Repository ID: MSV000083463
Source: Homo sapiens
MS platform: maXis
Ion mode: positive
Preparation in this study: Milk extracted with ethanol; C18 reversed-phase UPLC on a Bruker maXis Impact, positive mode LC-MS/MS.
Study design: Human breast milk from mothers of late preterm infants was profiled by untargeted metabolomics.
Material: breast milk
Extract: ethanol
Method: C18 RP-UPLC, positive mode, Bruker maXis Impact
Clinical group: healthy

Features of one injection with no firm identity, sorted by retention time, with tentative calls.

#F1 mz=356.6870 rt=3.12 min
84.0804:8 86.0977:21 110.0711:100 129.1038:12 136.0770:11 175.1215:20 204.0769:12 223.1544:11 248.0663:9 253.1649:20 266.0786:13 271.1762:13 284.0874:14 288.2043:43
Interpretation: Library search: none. Formula: undetermined. Low-mass fragments fit 84.0804 C5H10N+.

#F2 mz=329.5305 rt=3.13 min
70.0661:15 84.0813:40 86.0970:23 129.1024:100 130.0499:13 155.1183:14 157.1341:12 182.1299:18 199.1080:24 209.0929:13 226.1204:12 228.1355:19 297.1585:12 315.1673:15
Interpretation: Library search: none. Formula: undetermined. Low-mass fragments fit 86.0970 C5H12N+, 84.0813 C5H10N+. Possible markers: 86.0970 (leucine or isoleucine immonium), 84.0813 (lysine or pipecolate immonium).

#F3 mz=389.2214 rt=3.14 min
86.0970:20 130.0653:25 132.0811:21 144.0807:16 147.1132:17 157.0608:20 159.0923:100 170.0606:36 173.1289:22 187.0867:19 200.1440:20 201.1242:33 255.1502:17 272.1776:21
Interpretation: Ion formula C20H29N4O4+; adduct and structure open.
